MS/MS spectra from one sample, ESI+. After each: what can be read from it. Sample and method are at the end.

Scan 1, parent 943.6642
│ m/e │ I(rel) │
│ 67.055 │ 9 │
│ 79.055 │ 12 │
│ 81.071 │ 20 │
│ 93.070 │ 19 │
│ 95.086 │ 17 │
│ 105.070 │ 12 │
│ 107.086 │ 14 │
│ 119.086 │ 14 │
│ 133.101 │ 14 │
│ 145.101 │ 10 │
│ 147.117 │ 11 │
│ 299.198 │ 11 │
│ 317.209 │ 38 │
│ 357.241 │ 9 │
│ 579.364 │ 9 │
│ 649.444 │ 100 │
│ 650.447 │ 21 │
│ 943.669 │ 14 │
By mass alone: 147.117 C11H15+, 145.101 C11H13+, 133.101 C10H13+, 119.086 C9H11+, 107.086 C8H11+, 105.070 C8H9+, 95.086 C7H11+, 93.070 C7H9+, 79.055 C6H7+, 67.055 C5H7+. No confident formula. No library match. Retention time: 8.6 min.

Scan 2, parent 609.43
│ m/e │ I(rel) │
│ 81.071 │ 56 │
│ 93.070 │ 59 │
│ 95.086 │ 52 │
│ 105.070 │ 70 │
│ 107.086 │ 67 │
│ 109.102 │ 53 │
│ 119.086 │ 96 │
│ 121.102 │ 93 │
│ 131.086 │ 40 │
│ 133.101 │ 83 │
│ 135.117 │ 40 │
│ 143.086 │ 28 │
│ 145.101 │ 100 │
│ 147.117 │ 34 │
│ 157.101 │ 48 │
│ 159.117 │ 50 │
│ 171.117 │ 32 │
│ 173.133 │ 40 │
By mass alone: 173.133 C13H17+, 171.117 C13H15+, 159.117 C12H15+, 157.101 C12H13+, 147.117 C11H15+, 145.101 C11H13+, 143.086 C11H11+, 135.117 C10H15+, 133.101 C10H13+, 131.086 C10H11+, 119.086 C9H11+, 109.102 C8H13+, 107.086 C8H11+, 105.070 C8H9+, 95.086 C7H11+, 93.070 C7H9+. No confident formula. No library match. Retention time: 8.6 min.

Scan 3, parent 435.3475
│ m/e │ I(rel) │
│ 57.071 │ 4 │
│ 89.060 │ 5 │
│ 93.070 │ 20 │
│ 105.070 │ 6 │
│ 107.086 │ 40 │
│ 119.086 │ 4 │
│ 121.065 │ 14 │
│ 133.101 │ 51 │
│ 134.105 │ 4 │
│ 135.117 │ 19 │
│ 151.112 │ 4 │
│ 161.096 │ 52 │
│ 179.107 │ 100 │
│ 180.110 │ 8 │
By mass alone: 135.117 C10H15+, 133.101 C10H13+, 121.065 C8H9O+, 107.086 C8H11+, 105.070 C8H9+, 93.070 C7H9+. No confident formula. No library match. Retention time: 8.7 min.

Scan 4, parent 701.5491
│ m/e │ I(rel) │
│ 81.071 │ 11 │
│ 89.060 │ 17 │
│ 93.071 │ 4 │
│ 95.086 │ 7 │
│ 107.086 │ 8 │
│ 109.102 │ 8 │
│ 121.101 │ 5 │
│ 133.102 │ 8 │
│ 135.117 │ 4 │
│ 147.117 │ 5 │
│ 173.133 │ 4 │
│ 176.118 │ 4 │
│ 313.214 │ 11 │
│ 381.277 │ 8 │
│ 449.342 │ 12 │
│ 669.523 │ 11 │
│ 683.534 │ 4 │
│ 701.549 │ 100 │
By mass alone: 173.133 C13H17+, 147.117 C11H15+, 135.117 C10H15+, 109.102 C8H13+, 107.086 C8H11+, 89.060 C4H9O2+. No confident formula. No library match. Retention time: 8.7 min.

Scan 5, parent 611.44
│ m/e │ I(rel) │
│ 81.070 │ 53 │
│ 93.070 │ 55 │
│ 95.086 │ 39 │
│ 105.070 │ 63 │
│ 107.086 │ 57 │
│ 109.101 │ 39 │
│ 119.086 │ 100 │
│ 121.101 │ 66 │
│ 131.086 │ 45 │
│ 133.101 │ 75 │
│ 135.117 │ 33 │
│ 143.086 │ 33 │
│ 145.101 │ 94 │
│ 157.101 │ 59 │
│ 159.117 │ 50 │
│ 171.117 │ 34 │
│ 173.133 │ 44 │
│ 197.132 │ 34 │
By mass alone: 173.133 C13H17+, 171.117 C13H15+, 159.117 C12H15+, 157.101 C12H13+, 145.101 C11H13+, 143.086 C11H11+, 135.117 C10H15+, 133.101 C10H13+, 131.086 C10H11+, 119.086 C9H11+, 109.101 C8H13+, 107.086 C8H11+, 105.070 C8H9+, 95.086 C7H11+, 93.070 C7H9+, 81.070 C6H9+. No confident formula. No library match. Retention time: 8.7 min.

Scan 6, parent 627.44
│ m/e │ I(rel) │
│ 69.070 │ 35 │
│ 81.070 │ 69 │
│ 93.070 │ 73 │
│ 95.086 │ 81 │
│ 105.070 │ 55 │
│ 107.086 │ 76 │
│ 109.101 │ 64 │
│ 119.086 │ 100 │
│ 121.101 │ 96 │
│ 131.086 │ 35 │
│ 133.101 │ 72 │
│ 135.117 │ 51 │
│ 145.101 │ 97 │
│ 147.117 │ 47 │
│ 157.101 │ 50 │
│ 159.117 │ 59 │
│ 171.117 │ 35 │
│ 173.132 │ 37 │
By mass alone: 173.132 C13H17+, 171.117 C13H15+, 159.117 C12H15+, 157.101 C12H13+, 147.117 C11H15+, 145.101 C11H13+, 135.117 C10H15+, 133.101 C10H13+, 131.086 C10H11+, 119.086 C9H11+, 109.101 C8H13+, 107.086 C8H11+, 105.070 C8H9+, 95.086 C7H11+, 93.070 C7H9+, 81.070 C6H9+. No confident formula. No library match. Retention time: 8.7 min.

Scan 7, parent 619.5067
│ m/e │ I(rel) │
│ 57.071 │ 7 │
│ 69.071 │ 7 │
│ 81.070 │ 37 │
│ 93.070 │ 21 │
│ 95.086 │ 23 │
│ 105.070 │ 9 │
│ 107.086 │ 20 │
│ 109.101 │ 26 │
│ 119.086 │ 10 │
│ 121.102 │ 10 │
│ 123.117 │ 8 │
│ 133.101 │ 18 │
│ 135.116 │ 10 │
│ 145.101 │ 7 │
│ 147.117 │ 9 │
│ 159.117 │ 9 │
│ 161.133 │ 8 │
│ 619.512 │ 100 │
By mass alone: 161.133 C12H17+, 159.117 C12H15+, 147.117 C11H15+, 133.101 C10H13+, 123.117 C9H15+, 119.086 C9H11+, 109.101 C8H13+, 107.086 C8H11+, 105.070 C8H9+, 95.086 C7H11+, 93.070 C7H9+, 81.070 C6H9+. No confident formula. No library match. Retention time: 8.7 min.

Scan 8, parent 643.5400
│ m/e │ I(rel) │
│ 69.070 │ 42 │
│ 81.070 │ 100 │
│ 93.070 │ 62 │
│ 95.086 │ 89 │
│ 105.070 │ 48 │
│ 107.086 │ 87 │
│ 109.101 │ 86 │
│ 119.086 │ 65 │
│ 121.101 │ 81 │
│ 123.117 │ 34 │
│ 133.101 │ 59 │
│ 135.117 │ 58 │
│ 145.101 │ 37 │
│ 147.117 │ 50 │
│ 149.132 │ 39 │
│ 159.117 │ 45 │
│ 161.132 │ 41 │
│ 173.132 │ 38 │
By mass alone: 173.132 C13H17+, 161.132 C12H17+, 159.117 C12H15+, 149.132 C11H17+, 147.117 C11H15+, 145.101 C11H13+, 135.117 C10H15+, 133.101 C10H13+, 123.117 C9H15+, 119.086 C9H11+, 109.101 C8H13+, 107.086 C8H11+, 105.070 C8H9+, 95.086 C7H11+, 93.070 C7H9+, 81.070 C6H9+. No confident formula. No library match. Retention time: 8.7 min.

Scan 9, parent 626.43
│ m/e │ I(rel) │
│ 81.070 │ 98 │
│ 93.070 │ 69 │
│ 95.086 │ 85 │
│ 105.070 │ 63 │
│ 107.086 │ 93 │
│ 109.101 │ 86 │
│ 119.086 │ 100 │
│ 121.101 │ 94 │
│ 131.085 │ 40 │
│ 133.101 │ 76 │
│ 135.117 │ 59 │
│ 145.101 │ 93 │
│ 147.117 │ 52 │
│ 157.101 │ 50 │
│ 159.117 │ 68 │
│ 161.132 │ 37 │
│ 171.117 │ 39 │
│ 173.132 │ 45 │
By mass alone: 173.132 C13H17+, 171.117 C13H15+, 161.132 C12H17+, 159.117 C12H15+, 157.101 C12H13+, 147.117 C11H15+, 145.101 C11H13+, 135.117 C10H15+, 133.101 C10H13+, 131.085 C10H11+, 119.086 C9H11+, 109.101 C8H13+, 107.086 C8H11+, 105.070 C8H9+, 95.086 C7H11+, 93.070 C7H9+, 81.070 C6H9+. No confident formula. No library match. Retention time: 8.7 min.

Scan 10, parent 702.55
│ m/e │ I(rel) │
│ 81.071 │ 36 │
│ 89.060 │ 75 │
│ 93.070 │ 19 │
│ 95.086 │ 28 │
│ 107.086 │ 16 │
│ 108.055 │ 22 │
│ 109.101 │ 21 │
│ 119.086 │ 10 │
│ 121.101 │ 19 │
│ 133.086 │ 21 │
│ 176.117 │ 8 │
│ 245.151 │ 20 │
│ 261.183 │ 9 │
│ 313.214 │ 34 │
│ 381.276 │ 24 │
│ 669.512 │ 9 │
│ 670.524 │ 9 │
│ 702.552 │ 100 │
By mass alone: 133.086 C6H13O3+, 119.086 C9H11+, 109.101 C8H13+, 107.086 C8H11+, 95.086 C7H11+, 93.070 C7H9+, 89.060 C4H9O2+. No confident formula. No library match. Retention time: 8.7 min.

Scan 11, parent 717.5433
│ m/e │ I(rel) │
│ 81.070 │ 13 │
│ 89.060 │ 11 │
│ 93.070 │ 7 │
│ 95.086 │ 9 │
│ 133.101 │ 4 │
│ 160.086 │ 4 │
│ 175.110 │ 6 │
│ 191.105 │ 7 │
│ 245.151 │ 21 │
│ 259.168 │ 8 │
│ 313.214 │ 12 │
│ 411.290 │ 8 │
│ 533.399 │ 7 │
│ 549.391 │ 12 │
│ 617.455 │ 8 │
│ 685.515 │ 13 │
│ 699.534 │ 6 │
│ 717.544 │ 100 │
By mass alone: 133.101 C10H13+, 95.086 C7H11+, 93.070 C7H9+, 81.070 C6H9+. No confident formula. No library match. Retention time: 8.7 min.

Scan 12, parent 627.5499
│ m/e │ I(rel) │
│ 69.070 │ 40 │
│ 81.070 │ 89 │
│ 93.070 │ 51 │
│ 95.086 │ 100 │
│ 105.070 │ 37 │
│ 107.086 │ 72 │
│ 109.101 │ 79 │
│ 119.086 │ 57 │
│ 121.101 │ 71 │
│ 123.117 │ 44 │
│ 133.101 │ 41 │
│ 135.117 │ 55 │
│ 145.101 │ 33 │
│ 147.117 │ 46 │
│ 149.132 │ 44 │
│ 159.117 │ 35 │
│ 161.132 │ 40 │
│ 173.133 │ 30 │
By mass alone: 173.133 C13H17+, 161.132 C12H17+, 159.117 C12H15+, 149.132 C11H17+, 147.117 C11H15+, 145.101 C11H13+, 135.117 C10H15+, 133.101 C10H13+, 123.117 C9H15+, 119.086 C9H11+, 109.101 C8H13+, 107.086 C8H11+, 105.070 C8H9+, 95.086 C7H11+, 93.070 C7H9+, 81.070 C6H9+, 69.070 C5H9+. No confident formula. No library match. Retention time: 8.7 min.

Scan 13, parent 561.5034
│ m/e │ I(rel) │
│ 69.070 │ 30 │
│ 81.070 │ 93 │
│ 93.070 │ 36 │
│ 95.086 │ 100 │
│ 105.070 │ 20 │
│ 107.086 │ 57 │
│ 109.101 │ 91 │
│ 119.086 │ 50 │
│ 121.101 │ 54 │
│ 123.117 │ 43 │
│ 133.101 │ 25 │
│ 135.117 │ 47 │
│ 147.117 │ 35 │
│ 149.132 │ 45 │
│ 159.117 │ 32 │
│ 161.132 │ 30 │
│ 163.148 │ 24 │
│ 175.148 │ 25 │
By mass alone: 163.148 C12H19+, 161.132 C12H17+, 159.117 C12H15+, 149.132 C11H17+, 147.117 C11H15+, 135.117 C10H15+, 133.101 C10H13+, 123.117 C9H15+, 119.086 C9H11+, 109.101 C8H13+, 107.086 C8H11+, 105.070 C8H9+, 95.086 C7H11+, 93.070 C7H9+, 81.070 C6H9+, 69.070 C5H9+. No confident formula. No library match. Retention time: 8.7 min.

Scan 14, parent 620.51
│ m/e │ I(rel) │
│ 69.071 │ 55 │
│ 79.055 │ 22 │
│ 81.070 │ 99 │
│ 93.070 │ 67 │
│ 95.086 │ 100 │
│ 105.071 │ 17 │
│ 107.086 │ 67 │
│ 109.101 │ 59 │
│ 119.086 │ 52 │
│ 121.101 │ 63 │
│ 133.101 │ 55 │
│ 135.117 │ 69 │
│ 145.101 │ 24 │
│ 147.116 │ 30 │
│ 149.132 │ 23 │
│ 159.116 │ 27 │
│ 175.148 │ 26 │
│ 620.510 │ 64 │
By mass alone: 149.132 C11H17+, 145.101 C11H13+, 135.117 C10H15+, 133.101 C10H13+, 119.086 C9H11+, 109.101 C8H13+, 107.086 C8H11+, 95.086 C7H11+, 93.070 C7H9+, 81.070 C6H9+. No confident formula. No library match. Retention time: 8.7 min.

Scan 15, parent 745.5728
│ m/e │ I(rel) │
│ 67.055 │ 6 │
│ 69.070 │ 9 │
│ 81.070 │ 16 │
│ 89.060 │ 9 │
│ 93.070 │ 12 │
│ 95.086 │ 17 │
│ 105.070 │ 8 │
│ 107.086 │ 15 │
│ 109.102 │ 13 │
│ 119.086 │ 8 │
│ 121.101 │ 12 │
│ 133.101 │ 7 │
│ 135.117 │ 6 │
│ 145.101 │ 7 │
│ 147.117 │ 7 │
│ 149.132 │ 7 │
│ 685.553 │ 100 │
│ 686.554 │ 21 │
By mass alone: 149.132 C11H17+, 147.117 C11H15+, 145.101 C11H13+, 135.117 C10H15+, 133.101 C10H13+, 119.086 C9H11+, 109.102 C8H13+, 107.086 C8H11+, 105.070 C8H9+, 95.086 C7H11+, 93.070 C7H9+, 89.060 C4H9O2+, 81.070 C6H9+, 69.070 C5H9+. No confident formula. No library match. Retention time: 8.7 min.

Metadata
Sample origin: Euphorbiaceae
Acquired on: Q-Exactive Plus
Preparation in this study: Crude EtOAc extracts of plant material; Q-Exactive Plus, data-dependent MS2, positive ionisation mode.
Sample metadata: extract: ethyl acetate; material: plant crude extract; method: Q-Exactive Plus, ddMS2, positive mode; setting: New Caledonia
Data set: New Caledonian Euphorbiaceae part1
